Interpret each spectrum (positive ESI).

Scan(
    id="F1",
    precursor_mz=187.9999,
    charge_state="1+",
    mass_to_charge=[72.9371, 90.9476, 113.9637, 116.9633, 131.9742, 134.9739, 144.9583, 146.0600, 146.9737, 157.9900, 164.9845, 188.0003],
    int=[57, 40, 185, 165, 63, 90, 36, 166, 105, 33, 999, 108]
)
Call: Reads as inorganic or metal-containing ion. Estimated probability 0.80. It comes off at 2.4 min.

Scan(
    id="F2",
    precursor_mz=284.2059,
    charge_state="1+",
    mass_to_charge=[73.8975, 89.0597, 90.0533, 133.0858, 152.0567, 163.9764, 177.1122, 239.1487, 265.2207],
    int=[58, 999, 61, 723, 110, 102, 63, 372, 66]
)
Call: Mass differences fit C2H7N to 239.1487. [M+NH4]+ of C12H26O6; best candidate, uncertain: 3,6,9,12,15-Pentaoxaheptadecan-1-ol, CCOCCOCCOCCOCCOCCO. Likely class: Organooxygen compounds. Estimated probability 0.53. It comes off at 2.5 min.
Possible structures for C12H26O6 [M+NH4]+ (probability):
3,6,9,12,15-Pentaoxaheptadecan-1-ol, CCOCCOCCOCCOCCOCCO (53%)
other (47%)

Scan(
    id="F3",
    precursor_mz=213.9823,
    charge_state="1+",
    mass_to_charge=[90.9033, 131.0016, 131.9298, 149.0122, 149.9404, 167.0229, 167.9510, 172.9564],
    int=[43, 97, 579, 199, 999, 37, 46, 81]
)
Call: Reads as inorganic or metal-containing ion. Estimated probability 0.80. It comes off at 2.5 min.

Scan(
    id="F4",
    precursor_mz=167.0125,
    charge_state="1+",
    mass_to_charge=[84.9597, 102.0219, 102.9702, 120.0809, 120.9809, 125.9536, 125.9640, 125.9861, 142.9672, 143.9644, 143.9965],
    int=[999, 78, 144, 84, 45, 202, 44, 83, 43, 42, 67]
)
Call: Reads as inorganic or metal-containing ion. A better scan would help confirm this. Estimated probability 0.78. It comes off at 2.5 min.

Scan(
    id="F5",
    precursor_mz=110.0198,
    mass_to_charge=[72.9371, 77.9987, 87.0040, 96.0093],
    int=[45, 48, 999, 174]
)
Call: Probably not a sample metabolite as such: magnesium adduct ion, MgC2H4N3O+. Estimated probability 0.92. It comes off at 2.5 min.

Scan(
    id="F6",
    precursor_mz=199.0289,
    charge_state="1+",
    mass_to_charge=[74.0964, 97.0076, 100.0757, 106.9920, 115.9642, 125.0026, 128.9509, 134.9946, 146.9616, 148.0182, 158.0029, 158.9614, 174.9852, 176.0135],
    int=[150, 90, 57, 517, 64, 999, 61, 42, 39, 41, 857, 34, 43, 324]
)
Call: No formula scored well. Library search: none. It comes off at 2.5 min.

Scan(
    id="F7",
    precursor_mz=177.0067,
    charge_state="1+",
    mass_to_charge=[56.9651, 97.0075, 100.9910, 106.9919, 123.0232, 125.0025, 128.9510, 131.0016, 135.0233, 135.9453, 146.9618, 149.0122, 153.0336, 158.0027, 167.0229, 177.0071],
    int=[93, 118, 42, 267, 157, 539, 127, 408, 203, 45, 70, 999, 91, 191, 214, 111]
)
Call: Probably not a sample metabolite as such: calcium adduct ion, CaC5H8NO2Na+. Estimated probability 0.93. It comes off at 2.5 min.

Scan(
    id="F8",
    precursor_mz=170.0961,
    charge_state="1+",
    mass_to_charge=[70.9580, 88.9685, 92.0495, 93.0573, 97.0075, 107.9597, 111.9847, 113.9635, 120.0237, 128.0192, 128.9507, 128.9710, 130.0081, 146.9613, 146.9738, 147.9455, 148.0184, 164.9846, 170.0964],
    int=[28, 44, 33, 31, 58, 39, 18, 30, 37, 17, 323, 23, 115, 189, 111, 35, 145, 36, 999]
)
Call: Mass differences fit C6H6 to 92.0495. Ion formula probably C12H12N+. It comes off at 2.5 min.

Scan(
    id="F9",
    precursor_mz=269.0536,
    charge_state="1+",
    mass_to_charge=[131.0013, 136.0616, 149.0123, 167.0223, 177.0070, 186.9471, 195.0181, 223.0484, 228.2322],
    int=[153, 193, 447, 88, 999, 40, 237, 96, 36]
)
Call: Reads as metal adduct ion. A better scan would help confirm this. Estimated probability 0.75. It comes off at 2.5 min.

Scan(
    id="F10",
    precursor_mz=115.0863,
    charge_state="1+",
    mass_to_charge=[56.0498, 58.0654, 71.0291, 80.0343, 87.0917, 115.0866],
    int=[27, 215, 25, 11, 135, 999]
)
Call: Mass differences fit CO to 87.0917. [M+H]+ of C5H10N2O; best candidate, uncertain: 1,3-Dimethyl-2-imidazolidinone, CN1CCN(C)C1=O. Estimated probability 0.68. It comes off at 2.5 min.
Possible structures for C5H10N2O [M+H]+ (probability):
1,3-Dimethyl-2-imidazolidinone, CN1CCN(C)C1=O (68%)
1-methylpiperazin-2-one, CN1CCNCC1=O (7%)
other (25%)

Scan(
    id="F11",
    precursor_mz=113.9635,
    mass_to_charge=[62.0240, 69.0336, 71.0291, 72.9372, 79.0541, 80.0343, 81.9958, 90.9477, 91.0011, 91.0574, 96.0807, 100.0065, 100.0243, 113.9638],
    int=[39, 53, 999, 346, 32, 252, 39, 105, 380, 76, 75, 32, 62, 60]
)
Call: Probably not a sample metabolite as such: iron adduct ion, FeC2H4NO+. A better scan would help confirm this. Estimated probability 0.95. It comes off at 2.6 min.

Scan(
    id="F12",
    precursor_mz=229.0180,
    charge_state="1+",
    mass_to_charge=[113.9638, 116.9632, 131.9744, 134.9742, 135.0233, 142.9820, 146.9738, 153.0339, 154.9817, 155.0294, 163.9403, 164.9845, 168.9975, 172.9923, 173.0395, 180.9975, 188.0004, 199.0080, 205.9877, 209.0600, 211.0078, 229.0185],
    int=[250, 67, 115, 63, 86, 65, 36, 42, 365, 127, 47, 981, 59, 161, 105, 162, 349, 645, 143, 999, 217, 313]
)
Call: Probably not a sample metabolite as such: iron adduct ion, FeC5H17O4S+. Estimated probability 0.89. It comes off at 2.6 min.

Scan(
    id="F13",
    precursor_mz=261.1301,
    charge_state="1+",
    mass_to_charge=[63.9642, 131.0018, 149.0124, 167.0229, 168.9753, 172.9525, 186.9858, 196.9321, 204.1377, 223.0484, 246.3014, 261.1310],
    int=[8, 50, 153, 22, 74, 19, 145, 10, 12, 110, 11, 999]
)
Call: The ion is C10H22NaO6+. This ion alone may not settle the call. It comes off at 2.6 min.

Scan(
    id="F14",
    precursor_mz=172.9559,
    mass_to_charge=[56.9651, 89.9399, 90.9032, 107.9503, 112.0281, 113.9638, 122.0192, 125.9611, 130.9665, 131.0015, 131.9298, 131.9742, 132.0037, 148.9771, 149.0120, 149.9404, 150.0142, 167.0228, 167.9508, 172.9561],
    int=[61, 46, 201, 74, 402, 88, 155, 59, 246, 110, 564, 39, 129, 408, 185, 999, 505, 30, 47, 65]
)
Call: Reads as inorganic or metal-containing ion. Estimated probability 0.80. It comes off at 2.6 min.

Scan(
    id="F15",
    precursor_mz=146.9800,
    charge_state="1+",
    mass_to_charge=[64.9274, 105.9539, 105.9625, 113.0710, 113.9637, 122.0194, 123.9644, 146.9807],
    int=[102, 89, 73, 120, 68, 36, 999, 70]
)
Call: Reads as inorganic or metal-containing ion. Estimated probability 0.80. It comes off at 2.7 min.

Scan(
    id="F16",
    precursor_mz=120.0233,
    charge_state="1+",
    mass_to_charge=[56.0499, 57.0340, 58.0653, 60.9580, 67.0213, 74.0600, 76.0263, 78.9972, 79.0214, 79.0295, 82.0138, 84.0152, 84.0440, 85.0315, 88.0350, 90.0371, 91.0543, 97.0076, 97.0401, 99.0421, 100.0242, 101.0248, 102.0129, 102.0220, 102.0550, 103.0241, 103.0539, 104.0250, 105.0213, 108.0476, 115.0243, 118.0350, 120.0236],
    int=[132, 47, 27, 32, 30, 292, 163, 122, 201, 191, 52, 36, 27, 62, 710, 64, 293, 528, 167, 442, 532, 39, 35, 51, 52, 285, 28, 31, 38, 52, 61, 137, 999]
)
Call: Fragments with one fitting formula: 57.0340 C3H5O+, 56.0499 C3H6N+. No formula scored well. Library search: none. It comes off at 2.7 min.

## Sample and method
Acquired on: Q Exactive
Run type: blank
Method: LC-MS/MS, Q Exactive, DDA
Dataset: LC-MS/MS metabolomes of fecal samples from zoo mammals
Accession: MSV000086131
